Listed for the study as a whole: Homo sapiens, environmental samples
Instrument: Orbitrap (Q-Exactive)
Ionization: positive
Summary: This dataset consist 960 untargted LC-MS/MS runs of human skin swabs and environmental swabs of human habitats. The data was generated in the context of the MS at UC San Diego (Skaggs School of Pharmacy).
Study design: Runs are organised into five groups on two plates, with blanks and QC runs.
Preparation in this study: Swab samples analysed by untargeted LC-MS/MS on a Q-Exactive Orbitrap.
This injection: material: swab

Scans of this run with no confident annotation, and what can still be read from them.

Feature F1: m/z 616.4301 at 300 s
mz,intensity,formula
89.0602,23,C4H9O2+
97.1016,6,C7H13+
125.0962,9,C8H13O+
133.0859,16,
185.1535,100,C11H21O2+
186.1568,14,
189.1120,9,C9H17O4+
227.1275,13,C12H19O4+
411.2373,6,
429.2475,5,
Tentatively CCCCCCCCC(=O)OCCOCCOCCOCCOCCOCCOCCOCCOCCOCCO (C29H58O12, [M+NH4]+). Likely class: Fatty Acyls.
Possible structures for C29H58O12 [M+NH4]+ (probability): CCCCCCCCC(=O)OCCOCCOCCOCCOCCOCCOCCOCCOCCOCCO (59%); other (41%)

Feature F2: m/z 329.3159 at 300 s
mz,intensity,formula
81.0704,3,
95.0859,3,
109.1014,4,
155.1064,2,
173.1172,4,
268.2631,100,C17H34NO+ loss of C2H7NO
269.2663,23,
270.2694,1,
277.2158,2,
329.3158,12,C19H41N2O2+ (precursor)
[M+H]+ of C19H40N2O2; probably N,N-dimethyl-3-(tetradecanoylamino)propan-1-amine oxide, CCCCCCCCCCCCCC(=O)NCCC[N+](C)(C)[O-] or a near isomer. Likely class: Fatty Acyls.
Possible structures for C19H40N2O2 [M+H]+ (probability): N,N-dimethyl-3-(tetradecanoylamino)propan-1-amine oxide, CCCCCCCCCCCCCC(=O)NCCC[N+](C)(C)[O-] (72%); other (28%)

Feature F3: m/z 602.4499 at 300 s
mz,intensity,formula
85.1017,20,C6H13+
89.0602,100,C4H9O2+
97.1015,14,C7H13+
125.0962,22,C8H13O+
133.0859,63,
177.1120,21,
189.1119,22,C9H17O4+
227.1274,39,C12H19O4+
397.2213,13,
399.2374,13,
Best ion formula, uncertain: C29H64NO11+.
Possible structures for C29H60O11 [M+NH4]+ (probability): CCCCCCCCCOCCOCCOCCOCCOCCOCCOCCOCCOCCOCCO (38%); other (62%)

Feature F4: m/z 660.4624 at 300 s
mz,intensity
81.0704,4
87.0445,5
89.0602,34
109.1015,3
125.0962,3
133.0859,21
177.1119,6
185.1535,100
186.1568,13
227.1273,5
Low-mass fragments fit 89.0602 C4H9O2+, 87.0445 C4H7O2+. Possible markers: 89.0602 (polyethylene glycol unit). Tentative formulas, best first: C35H67NO8P+ 0.08.

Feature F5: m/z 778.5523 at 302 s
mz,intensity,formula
85.1017,17,C6H13+
87.0445,15,C4H7O2+
89.0602,100,C4H9O2+
90.0634,4,
117.0911,11,C6H13O2+
131.0703,4,C6H11O3+
133.0859,53,
177.1119,17,
215.2003,7,C13H27O2+
259.2264,4,C15H31O3+
Tentatively CCCCCCCCCOCCOCCOCCOCCOCCOCCOCCOCCOCCOCCOCCOCCOCCOCCO or a related isomer (C37H76O15, [M+NH4]+).
Possible structures for C37H76O15 [M+NH4]+ (probability): CCCCCCCCCOCCOCCOCCOCCOCCOCCOCCOCCOCCOCCOCCOCCOCCOCCO (38%); other (62%)

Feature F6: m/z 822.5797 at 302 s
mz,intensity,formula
85.1017,16,C6H13+
87.0445,17,C4H7O2+
89.0601,100,C4H9O2+
90.0634,4,
117.0911,10,C6H13O2+
131.0702,4,C6H11O3+
133.0859,52,
177.1119,17,
215.2003,5,C13H27O2+
309.2781,4,
Tentatively CCCCCCCCCOCCOCCOCCOCCOCCOCCOCCOCCOCCOCCOCCOCCOCCOCCOCCO or a related isomer (C39H80O16, [M+NH4]+). Likely class: Organooxygen compounds.
Possible structures for C39H80O16 [M+NH4]+ (probability): CCCCCCCCCOCCOCCOCCOCCOCCOCCOCCOCCOCCOCCOCCOCCOCCOCCOCCO (34%); CCCCCCC(C)COCCOCCOCCOCCOCCOCCOCCOCCOCCOCCOCCOCCOCCOCCOCCO (in silico) (3%); other (63%)

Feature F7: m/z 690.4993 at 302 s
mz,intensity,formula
85.1017,18,C6H13+
87.0445,11,C4H7O2+
89.0602,100,C4H9O2+
90.0634,5,
117.0912,9,C6H13O2+
133.0859,52,
177.1119,17,
215.2002,7,C13H27O2+
221.1379,4,C10H21O5+
259.2265,5,C15H31O3+
Tentatively CCCCCCCCCOCCOCCOCCOCCOCCOCCOCCOCCOCCOCCOCCOCCO (C33H68O13, [M+NH4]+). Likely class: Organooxygen compounds.
Possible structures for C33H68O13 [M+NH4]+ (probability): CCCCCCCCCOCCOCCOCCOCCOCCOCCOCCOCCOCCOCCOCCOCCO (52%); other (48%)

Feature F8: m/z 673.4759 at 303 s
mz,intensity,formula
85.1017,12,C6H13+
87.0445,10,C4H7O2+
89.0602,82,C4H9O2+
90.0634,3,
117.0911,6,C6H13O2+
133.0859,43,
134.0892,3,
177.1120,12,
199.1691,100,C12H23O2+
200.1725,8,
Best ion formula, uncertain: C33H69O13+.

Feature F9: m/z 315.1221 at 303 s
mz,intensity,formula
95.0494,1,
105.0337,19,C7H5O+
106.0370,2,
149.0595,100,C9H9O2+ loss of C9H10O3
150.0628,12,
[M+H]+ of C18H18O5; probably Diethylene glycol dibenzoate, O=C(OCCOCCOC(=O)c1ccccc1)c1ccccc1 or a near isomer.
Possible structures for C18H18O5 [M+H]+ (probability): Diethylene glycol dibenzoate, O=C(OCCOCCOC(=O)c1ccccc1)c1ccccc1 (42%); other (58%)

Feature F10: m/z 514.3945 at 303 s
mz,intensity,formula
85.1017,21,C6H13+
87.0445,6,C4H7O2+
89.0602,100,C4H9O2+
117.0912,6,C6H13O2+
133.0859,55,
177.1120,17,
215.2003,8,C13H27O2+
259.2263,5,C15H31O3+
371.2273,5,C16H35O9+ loss of C9H21N
497.3680,10,C25H53O9+ loss of NH3
Tentatively CCCCCCCCCOCCOCCOCCOCCOCCOCCOCCOCCO (C25H52O9, [M+NH4]+). Likely class: Organooxygen compounds.
Possible structures for C25H52O9 [M+NH4]+ (probability): CCCCCCCCCOCCOCCOCCOCCOCCOCCOCCOCCO (65%); other (35%)

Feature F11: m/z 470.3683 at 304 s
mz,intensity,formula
85.1017,21,C6H13+
89.0601,100,C4H9O2+
90.0634,5,
133.0859,57,
177.1119,18,
215.2003,8,C13H27O2+
259.2263,5,
327.2005,9,C14H31O8+ loss of C9H21N
453.3411,14,C23H49O8+ loss of NH3
454.3445,5,
Tentatively CCCCCCCCCOCCOCCOCCOCCOCCOCCOCCO (C23H48O8, [M+NH4]+). Likely class: Organooxygen compounds.
Possible structures for C23H48O8 [M+NH4]+ (probability): CCCCCCCCCOCCOCCOCCOCCOCCOCCOCCO (62%); other (38%)

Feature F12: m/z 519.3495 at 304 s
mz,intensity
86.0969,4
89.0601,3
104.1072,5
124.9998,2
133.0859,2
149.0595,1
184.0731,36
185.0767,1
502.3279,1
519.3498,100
Low-mass fragments fit 104.1072 C5H14NO+, 89.0601 C4H9O2+, 86.0969 C5H12N+.

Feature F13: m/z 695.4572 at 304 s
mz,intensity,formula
81.0704,2,C6H9+
87.0445,5,C4H7O2+
89.0601,20,C4H9O2+
95.0859,3,C7H11+
133.0859,12,
177.1121,3,
245.2262,2,C18H29+
263.2365,3,C18H31O+
309.2782,5,
695.4557,100,C33H68NaO13+ (precursor)
Best ion formula, uncertain: C33H68NaO13+. Another ion of the same compound would help confirm this.

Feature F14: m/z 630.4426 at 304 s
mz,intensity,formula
87.0445,2,
89.0601,16,C4H9O2+
125.0961,1,
133.0858,10,
177.1120,3,
189.1119,1,
199.1690,100,C12H23O2+
200.1723,15,
227.1271,2,
243.1949,1,
Likely CCCCCCCCCC(=O)OCCOCCOCCOCCOCCOCCOCCOCCOCCOCCO (C30H60O12, [M+NH4]+). Likely class: Fatty Acyls.
Possible structures for C30H60O12 [M+NH4]+ (probability): CCCCCCCCCC(=O)OCCOCCOCCOCCOCCOCCOCCOCCOCCOCCO (74%); other (26%)

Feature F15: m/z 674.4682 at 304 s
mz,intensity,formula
85.1016,1,
87.0445,2,
89.0601,21,C4H9O2+
95.0858,1,
133.0858,13,
177.1119,4,
199.1690,100,C12H23O2+
200.1723,14,
243.1949,1,
309.2780,1,
Likely CCCCCCCCCC(=O)OCCOCCOCCOCCOCCOCCOCCOCCOCCOCCOCCO (C32H64O13, [M+NH4]+). Likely class: Fatty Acyls.
Possible structures for C32H64O13 [M+NH4]+ (probability): CCCCCCCCCC(=O)OCCOCCOCCOCCOCCOCCOCCOCCOCCOCCOCCO (75%); other (25%)

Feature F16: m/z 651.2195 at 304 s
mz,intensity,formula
87.0445,3,
89.0601,12,
95.0859,1,
125.0960,1,
133.0858,8,
177.1119,2,
309.2778,3,
337.1040,100,C18H18NaO5+
338.1073,23,
339.1096,2,
Best ion formula, uncertain: C36H36NaO10+.

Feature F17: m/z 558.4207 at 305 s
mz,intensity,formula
85.1017,19,C6H13+
87.0445,7,C4H7O2+
89.0602,100,C4H9O2+
90.0635,4,
117.0911,7,C6H13O2+
133.0859,53,
177.1119,18,
215.2003,8,C13H27O2+
259.2266,5,C15H31O3+
541.3943,7,C27H57O10+ loss of NH3
Tentatively CCCCCCCCCOCCOCCOCCOCCOCCOCCOCCOCCOCCO (C27H56O10, [M+NH4]+). Likely class: Organooxygen compounds.
Possible structures for C27H56O10 [M+NH4]+ (probability): CCCCCCCCCOCCOCCOCCOCCOCCOCCOCCOCCOCCO (70%); other (30%)

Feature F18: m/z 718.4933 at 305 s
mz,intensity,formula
81.0704,1,
87.0445,4,
89.0602,26,C4H9O2+
95.0859,2,
133.0859,17,
177.1120,5,
199.1691,100,C12H23O2+
200.1724,14,
243.1949,2,
309.2783,3,
Tentatively CCCCCCCCCC(=O)OCCOCCOCCOCCOCCOCCOCCOCCOCCOCCOCCOCCO (C34H68O14, [M+NH4]+). Likely class: Fatty Acyls.
Possible structures for C34H68O14 [M+NH4]+ (probability): CCCCCCCCCC(=O)OCCOCCOCCOCCOCCOCCOCCOCCOCCOCCOCCOCCO (62%); other (38%)

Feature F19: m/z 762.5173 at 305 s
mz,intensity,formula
87.0445,9,C4H7O2+
89.0602,45,C4H9O2+
95.0859,3,
125.0962,3,
133.0859,27,
177.1121,8,
199.1691,100,C12H23O2+
200.1725,14,
227.1273,5,C12H19O4+
309.2784,10,C20H37O2+
Tentatively CCCCCCCCCC(=O)OCCOCCOCCOCCOCCOCCOCCOCCOCCOCCOCCOCCOCCO (C36H72O15, [M+NH4]+). A better scan would help confirm this.
Possible structures for C36H72O15 [M+NH4]+ (probability): CCCCCCCCCC(=O)OCCOCCOCCOCCOCCOCCOCCOCCOCCOCCOCCOCCOCCO (60%); other (40%)

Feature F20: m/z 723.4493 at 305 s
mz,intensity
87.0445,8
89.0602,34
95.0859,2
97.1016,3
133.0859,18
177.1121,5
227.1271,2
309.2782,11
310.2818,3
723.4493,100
Best ion formula, uncertain: C39H64NO11+. The selected precursor is its M+1 isotope peak.

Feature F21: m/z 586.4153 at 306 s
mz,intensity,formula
89.0601,12,C4H9O2+
97.1015,1,
125.0961,2,
133.0859,8,
177.1120,2,
189.1120,2,
199.1690,100,C12H23O2+
200.1723,15,
227.1274,4,
399.2372,2,
Likely CCCCCCCCCC(=O)OCCOCCOCCOCCOCCOCCOCCOCCOCCO (C28H56O11, [M+NH4]+). Likely class: Fatty Acyls.
Possible structures for C28H56O11 [M+NH4]+ (probability): CCCCCCCCCC(=O)OCCOCCOCCOCCOCCOCCOCCOCCOCCO (74%); other (26%)

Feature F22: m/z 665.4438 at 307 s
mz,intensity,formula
80.0550,1,
83.0860,1,C6H11+
87.0445,3,C4H7O2+
89.0601,15,C4H9O2+
102.0679,1,
133.0858,8,
177.1119,2,
309.2781,6,
310.2815,1,
665.4440,100,C32H66NaO12+ (precursor)
Ion C32H66NaO12+, likely [M+Na]+ of C32H66O12; structure open. Likely class: Organooxygen compounds. Another ion of the same compound would help confirm this.

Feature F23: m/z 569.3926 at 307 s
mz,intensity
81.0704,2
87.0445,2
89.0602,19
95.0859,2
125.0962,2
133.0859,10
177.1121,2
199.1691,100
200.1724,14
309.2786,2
Low-mass fragments fit 89.0602 C4H9O2+. Possible markers: 89.0602 (polyethylene glycol unit). Tentative formulas, best first: C30H59NaO6P+ 0.09.

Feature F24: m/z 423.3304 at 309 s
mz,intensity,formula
83.0861,9,C6H11+
85.1017,42,C6H13+
89.0602,100,C4H9O2+
90.0634,4,
99.1171,4,C7H15+
133.0859,55,
141.1637,4,C10H21+
177.1120,13,
283.1748,7,C12H27O7+ loss of C10H20
320.2943,12,
Tentatively CCCCCCCCCCOCCOCCOCCOCCOCCOCCO or a related isomer (C22H46O7, [M+H]+). Likely class: Organooxygen compounds.
Possible structures for C22H46O7 [M+H]+ (probability): CCCCCCCCCCOCCOCCOCCOCCOCCOCCO (62%); CCCCCC(CCC)COCCOCCOCCOCCOCCOCCO (5%); other (33%)

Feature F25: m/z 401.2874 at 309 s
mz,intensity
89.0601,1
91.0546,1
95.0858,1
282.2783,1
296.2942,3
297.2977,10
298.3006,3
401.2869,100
Low-mass fragments fit 95.0858 C7H11+, 91.0546 C7H7+, 89.0601 C4H9O2+.

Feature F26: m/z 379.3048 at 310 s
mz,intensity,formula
83.0860,8,C6H11+
85.1017,40,C6H13+
89.0601,100,C4H9O2+
90.0634,5,
133.0858,56,
151.0963,5,C6H15O4+
175.0153,7,
177.1120,10,
239.1485,17,C10H23O6+ loss of C10H20
379.3047,7,C20H43O6+ (precursor)
Tentatively 2-[2-[2-[2-(2-decoxyethoxy)ethoxy]ethoxy]ethoxy]ethanol, CCCCCCCCCCOCCOCCOCCOCCOCCO or a related isomer (C20H42O6, [M+H]+). Likely class: Organooxygen compounds.
Possible structures for C20H42O6 [M+H]+ (probability): 2-[2-[2-[2-(2-decoxyethoxy)ethoxy]ethoxy]ethoxy]ethanol, CCCCCCCCCCOCCOCCOCCOCCOCCO (63%); CCCCCCC(C)CCOCCOCCOCCOCCOCCO (6%); other (31%)

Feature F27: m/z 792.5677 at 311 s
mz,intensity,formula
85.1017,20,C6H13+
87.0445,15,C4H7O2+
89.0601,100,C4H9O2+
90.0634,4,
117.0911,10,C6H13O2+
131.0702,4,C6H11O3+
133.0859,52,
177.1119,17,
229.2159,6,C14H29O2+
273.2418,4,
Tentatively CCCCCCCCCCOCCOCCOCCOCCOCCOCCOCCOCCOCCOCCOCCOCCOCCOCCO or a related isomer (C38H78O15, [M+NH4]+). Likely class: Organooxygen compounds.
Possible structures for C38H78O15 [M+NH4]+ (probability): CCCCCCCCCCOCCOCCOCCOCCOCCOCCOCCOCCOCCOCCOCCOCCOCCOCCO (69%); other (31%)

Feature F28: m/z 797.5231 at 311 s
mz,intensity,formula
83.0860,1,C6H11+
87.0445,3,C4H7O2+
89.0601,12,C4H9O2+
95.0859,1,C7H11+
133.0858,7,
177.1118,2,
296.2940,2,
309.2782,5,
311.2932,1,C20H39O2+
797.5222,100,C38H78NaO15+ (precursor)
Tentatively CCCCCCCCCCOCCOCCOCCOCCOCCOCCOCCOCCOCCOCCOCCOCCOCCOCCO or a related isomer (C38H78O15, [M+Na]+). Likely class: Organooxygen compounds. Another ion of the same compound would help confirm this.

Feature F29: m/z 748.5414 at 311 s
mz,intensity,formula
85.1017,22,C6H13+
87.0445,13,C4H7O2+
89.0601,100,C4H9O2+
90.0634,4,
117.0911,10,C6H13O2+
133.0859,52,
134.0892,4,
177.1119,17,
229.2160,6,C14H29O2+
273.2419,4,
Ion C36H78NO14+, likely [M+NH4]+ of C36H74O14; structure open. A better scan would help confirm this.
Possible structures for C36H74O14 [M+NH4]+ (probability): CCCCCCCCCCOCCOCCOCCOCCOCCOCCOCCOCCOCCOCCOCCOCCOCCO (28%); other (72%)

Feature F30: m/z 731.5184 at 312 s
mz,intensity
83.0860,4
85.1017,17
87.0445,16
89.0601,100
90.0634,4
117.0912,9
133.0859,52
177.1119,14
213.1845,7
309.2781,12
Low-mass fragments fit 117.0912 C6H13O2+, 89.0601 C4H9O2+, 87.0445 C4H7O2+, 85.1017 C6H13+. Possible markers: 89.0601 (polyethylene glycol unit).

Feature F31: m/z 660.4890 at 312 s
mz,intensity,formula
85.1017,22,C6H13+
87.0445,10,C4H7O2+
89.0601,100,C4H9O2+
90.0634,5,
117.0911,9,C6H13O2+
133.0859,54,
134.0892,4,
177.1119,18,
229.2159,7,C14H29O2+
273.2418,4,C16H33O3+
Tentatively CCCCCCCCCCOCCOCCOCCOCCOCCOCCOCCOCCOCCOCCOCCO or a related isomer (C32H66O12, [M+NH4]+). Likely class: Organooxygen compounds.
Possible structures for C32H66O12 [M+NH4]+ (probability): CCCCCCCCCCOCCOCCOCCOCCOCCOCCOCCOCCOCCOCCOCCO (58%); other (42%)

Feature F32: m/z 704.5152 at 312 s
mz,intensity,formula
83.0860,4,
85.1016,22,C6H13+
87.0445,11,C4H7O2+
89.0601,100,C4H9O2+
90.0634,5,
117.0911,9,C6H13O2+
133.0858,55,
177.1119,18,
229.2158,7,C14H29O2+
273.2419,4,C16H33O3+
Tentatively CCCCCCCCCCOCCOCCOCCOCCOCCOCCOCCOCCOCCOCCOCCOCCO or a related isomer (C34H70O13, [M+NH4]+). Likely class: Organooxygen compounds.
Possible structures for C34H70O13 [M+NH4]+ (probability): CCCCCCCCCCOCCOCCOCCOCCOCCOCCOCCOCCOCCOCCOCCOCCO (54%); other (46%)

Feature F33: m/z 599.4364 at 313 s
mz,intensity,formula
83.0860,4,C6H11+
85.1016,20,C6H13+
87.0445,10,C4H7O2+
89.0601,100,C4H9O2+
90.0634,5,
117.0911,7,C6H13O2+
133.0858,52,
177.1119,14,
213.1845,11,C13H25O2+
309.2781,10,C20H37O2+
Tentatively CCCCCCCCCCOCCOCCOCCOCCOCCOCCOCCOCCOCCOCCO or a related isomer (C30H62O11, [M+H]+). Likely class: Organooxygen compounds.
Possible structures for C30H62O11 [M+H]+ (probability): CCCCCCCCCCOCCOCCOCCOCCOCCOCCOCCOCCOCCOCCO (57%); CCCCCCC(CCC)OCCOCCOCCOCCOCCOCCOCCOCCOCCOCCO (3%); other (40%)

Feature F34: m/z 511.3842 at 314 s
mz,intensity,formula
83.0860,4,
85.1017,24,C6H13+
87.0445,6,C4H7O2+
89.0601,100,C4H9O2+
90.0634,5,
117.0911,5,C6H13O2+
133.0858,49,
134.0892,4,
177.1119,12,
213.1845,4,C13H25O2+
Tentatively CCCCCCCCCCOCCOCCOCCOCCOCCOCCOCCOCCO or a related isomer (C26H54O9, [M+H]+). Likely class: Organooxygen compounds.
Possible structures for C26H54O9 [M+H]+ (probability): CCCCCCCCCCOCCOCCOCCOCCOCCOCCOCCOCCO (60%); other (40%)
